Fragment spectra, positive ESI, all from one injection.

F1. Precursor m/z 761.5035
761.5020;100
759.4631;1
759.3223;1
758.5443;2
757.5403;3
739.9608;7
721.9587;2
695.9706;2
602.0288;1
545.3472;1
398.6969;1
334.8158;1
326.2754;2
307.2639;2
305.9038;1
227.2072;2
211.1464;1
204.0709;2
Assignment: Ion formula probably C40H73O13+. This scan alone may not settle the call. It comes off at 400 s.

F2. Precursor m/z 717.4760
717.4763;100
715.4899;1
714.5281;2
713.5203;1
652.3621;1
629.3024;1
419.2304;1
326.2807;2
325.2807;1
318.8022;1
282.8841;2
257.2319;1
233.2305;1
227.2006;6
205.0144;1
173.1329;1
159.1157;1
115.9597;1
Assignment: Ion formula probably C38H69O12+. This scan alone may not settle the call. It comes off at 401 s.

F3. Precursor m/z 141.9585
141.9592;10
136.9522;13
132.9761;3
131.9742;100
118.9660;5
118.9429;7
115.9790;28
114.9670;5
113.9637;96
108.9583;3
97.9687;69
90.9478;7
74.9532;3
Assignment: Reads as inorganic or metal-containing ion. (p = 0.80). It comes off at 403 s.

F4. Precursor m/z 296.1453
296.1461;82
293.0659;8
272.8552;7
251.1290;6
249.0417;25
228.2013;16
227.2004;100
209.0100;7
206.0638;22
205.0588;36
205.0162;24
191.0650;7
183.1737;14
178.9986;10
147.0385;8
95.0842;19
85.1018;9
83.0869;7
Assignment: No confident formula. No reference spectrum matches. It comes off at 404 s.

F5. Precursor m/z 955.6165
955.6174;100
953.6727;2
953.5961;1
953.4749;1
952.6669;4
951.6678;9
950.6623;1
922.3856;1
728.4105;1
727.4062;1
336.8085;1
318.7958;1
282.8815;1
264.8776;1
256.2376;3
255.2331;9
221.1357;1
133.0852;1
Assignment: The ion is C46H92NaO18+. Another ion of the same compound would help confirm this. It comes off at 405 s.

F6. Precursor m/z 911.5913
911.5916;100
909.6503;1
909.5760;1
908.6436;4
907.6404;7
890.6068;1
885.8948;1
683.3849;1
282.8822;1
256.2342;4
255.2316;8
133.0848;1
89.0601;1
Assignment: Likely CCCCCCCCCCCCCC(=O)OCCOCCOCCOCCOCCOCCOCCOCCOCCOCCOCCOCCOCCOCCOCCO or a close isomer (C44H88O17, [M+Na]+). It comes off at 406 s.

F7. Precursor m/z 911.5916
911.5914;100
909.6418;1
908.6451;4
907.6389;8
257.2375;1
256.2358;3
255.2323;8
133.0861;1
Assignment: Ion formula probably C44H88NaO17+. It comes off at 407 s.

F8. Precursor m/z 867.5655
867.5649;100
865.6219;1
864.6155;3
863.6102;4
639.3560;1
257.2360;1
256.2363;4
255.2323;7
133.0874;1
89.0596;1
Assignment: Ion formula probably C42H84NaO16+. Another ion of the same compound would help confirm this. It comes off at 407 s.

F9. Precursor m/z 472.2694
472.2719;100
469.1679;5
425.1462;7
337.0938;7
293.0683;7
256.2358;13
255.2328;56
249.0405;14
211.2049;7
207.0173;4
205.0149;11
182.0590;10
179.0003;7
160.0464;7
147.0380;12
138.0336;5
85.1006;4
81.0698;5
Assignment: No confident formula. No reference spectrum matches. It comes off at 407 s.

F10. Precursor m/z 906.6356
906.6367;57 "C44H92NO17+ (precursor)"
889.6039;2
683.3866;2
256.2348;16
255.2321;100 "C16H31O2+"
177.1112;4
133.0858;8 "C6H13O3+"
89.0589;6 "C4H9O2+"
Assignment: Likely CCCCCCCCCCCCCC(=O)OCCOCCOCCOCCOCCOCCOCCOCCOCCOCCOCCOCCOCCOCCOCCO or a close isomer (C44H88O17, [M+NH4]+). (p = 0.78). It comes off at 407 s.
Possible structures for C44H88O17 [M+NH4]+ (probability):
  CCCCCCCCCCCCCC(=O)OCCOCCOCCOCCOCCOCCOCCOCCOCCOCCOCCOCCOCCOCCOCCO 78%
  none of these 22%

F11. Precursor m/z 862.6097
862.6088;59 "C42H88NO16+ (precursor)"
845.5832;4
256.2350;17
255.2319;100 "C16H31O2+"
177.1128;3
133.0861;9 "C6H13O3+"
89.0591;4
Assignment: Likely CCCCCCCCCCCCCC(=O)OCCOCCOCCOCCOCCOCCOCCOCCOCCOCCOCCOCCOCCOCCO or a close isomer (C42H84O16, [M+NH4]+). (p = 0.78). It comes off at 407 s.
Possible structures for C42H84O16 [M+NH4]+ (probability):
  CCCCCCCCCCCCCC(=O)OCCOCCOCCOCCOCCOCCOCCOCCOCCOCCOCCOCCOCCOCCO 78%
  none of these 22%

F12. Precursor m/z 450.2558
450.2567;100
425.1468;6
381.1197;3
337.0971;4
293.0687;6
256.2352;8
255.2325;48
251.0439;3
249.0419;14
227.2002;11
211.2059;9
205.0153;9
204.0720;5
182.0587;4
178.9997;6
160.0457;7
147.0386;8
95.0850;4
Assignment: No confident formula. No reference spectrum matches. It comes off at 408 s.

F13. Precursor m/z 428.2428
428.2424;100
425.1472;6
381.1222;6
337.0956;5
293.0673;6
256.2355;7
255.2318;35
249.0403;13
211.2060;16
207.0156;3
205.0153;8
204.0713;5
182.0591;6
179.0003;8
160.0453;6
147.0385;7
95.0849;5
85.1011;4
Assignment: No confident formula. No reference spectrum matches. It comes off at 408 s.

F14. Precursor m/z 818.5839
818.5847;67 "C40H84NO15+ (precursor)"
802.5573;3
801.5580;4 "C40H81O15+ (loss of NH3)"
256.2354;16
255.2325;100 "C16H31O2+"
177.1123;2
133.0860;7 "C6H13O3+"
89.0599;5 "C4H9O2+"
Assignment: Likely CCCCCCCCCCCCCC(=O)OCCOCCOCCOCCOCCOCCOCCOCCOCCOCCOCCOCCOCCO or a close isomer (C40H80O15, [M+NH4]+). Class: Fatty Acyls. (p = 0.78). It comes off at 409 s.
Possible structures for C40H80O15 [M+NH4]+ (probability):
  CCCCCCCCCCCCCC(=O)OCCOCCOCCOCCOCCOCCOCCOCCOCCOCCOCCOCCOCCO 78%
  none of these 22%

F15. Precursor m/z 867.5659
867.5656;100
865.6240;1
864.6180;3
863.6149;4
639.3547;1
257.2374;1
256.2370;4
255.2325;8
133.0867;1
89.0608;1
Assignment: Ion formula probably C42H84NaO16+. Another ion of the same compound would help confirm this. It comes off at 409 s.

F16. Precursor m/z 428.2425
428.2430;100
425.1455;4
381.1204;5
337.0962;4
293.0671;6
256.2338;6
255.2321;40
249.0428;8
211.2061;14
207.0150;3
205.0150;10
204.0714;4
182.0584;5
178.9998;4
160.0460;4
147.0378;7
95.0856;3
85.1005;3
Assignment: No confident formula. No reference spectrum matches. It comes off at 410 s.

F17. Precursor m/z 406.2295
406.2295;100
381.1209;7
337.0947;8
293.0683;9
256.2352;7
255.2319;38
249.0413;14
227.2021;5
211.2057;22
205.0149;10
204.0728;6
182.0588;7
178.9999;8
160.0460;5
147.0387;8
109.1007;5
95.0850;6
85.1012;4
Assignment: No confident formula. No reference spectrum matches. It comes off at 411 s.

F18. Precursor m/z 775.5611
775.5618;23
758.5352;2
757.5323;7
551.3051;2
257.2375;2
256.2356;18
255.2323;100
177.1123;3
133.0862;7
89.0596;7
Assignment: Ion formula probably C39H81O14+. What was isolated is the M+2 isotope of that ion. (p = 0.67). It comes off at 411 s.

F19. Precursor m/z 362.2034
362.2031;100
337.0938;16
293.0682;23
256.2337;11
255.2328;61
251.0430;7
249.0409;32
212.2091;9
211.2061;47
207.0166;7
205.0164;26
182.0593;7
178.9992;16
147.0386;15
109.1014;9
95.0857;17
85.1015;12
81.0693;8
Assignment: No confident formula. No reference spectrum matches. It comes off at 411 s.

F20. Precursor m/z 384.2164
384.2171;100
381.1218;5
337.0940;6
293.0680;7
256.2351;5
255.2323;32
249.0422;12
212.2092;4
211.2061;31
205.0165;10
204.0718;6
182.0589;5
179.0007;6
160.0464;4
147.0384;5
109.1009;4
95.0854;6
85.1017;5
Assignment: No confident formula. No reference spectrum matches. It comes off at 412 s.

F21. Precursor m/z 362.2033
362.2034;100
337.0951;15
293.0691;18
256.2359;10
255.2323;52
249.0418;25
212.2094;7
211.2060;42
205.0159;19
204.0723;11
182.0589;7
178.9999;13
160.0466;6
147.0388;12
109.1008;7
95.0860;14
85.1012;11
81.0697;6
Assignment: No confident formula. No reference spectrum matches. It comes off at 412 s.

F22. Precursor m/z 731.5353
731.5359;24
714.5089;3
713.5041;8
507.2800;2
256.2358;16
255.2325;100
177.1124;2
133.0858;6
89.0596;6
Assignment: Ion formula probably C37H77O13+. What was isolated is the M+2 isotope of that ion. (p = 0.72). It comes off at 412 s.

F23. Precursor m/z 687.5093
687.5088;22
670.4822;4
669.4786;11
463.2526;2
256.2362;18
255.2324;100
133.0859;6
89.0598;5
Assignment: Ion formula probably C35H73O12+. What was isolated is the M+2 isotope of that ion. (p = 0.73). It comes off at 412 s.

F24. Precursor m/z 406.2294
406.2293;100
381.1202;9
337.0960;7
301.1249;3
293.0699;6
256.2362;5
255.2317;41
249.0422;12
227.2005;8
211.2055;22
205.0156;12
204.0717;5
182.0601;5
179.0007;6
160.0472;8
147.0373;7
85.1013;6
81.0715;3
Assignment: No confident formula. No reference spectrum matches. It comes off at 412 s.

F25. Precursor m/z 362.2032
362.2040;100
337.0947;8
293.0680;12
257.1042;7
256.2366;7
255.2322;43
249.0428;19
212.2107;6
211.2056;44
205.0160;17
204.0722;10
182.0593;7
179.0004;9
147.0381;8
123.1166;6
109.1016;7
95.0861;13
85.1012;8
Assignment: No confident formula. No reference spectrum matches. It comes off at 412 s.

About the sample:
Source: Homo sapiens
MS platform: maXis
Study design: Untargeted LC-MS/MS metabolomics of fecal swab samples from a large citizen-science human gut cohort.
Material: feces
Extract: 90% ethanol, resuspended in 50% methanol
Study: AmericanGut3K dataset
Keywords: Fecal
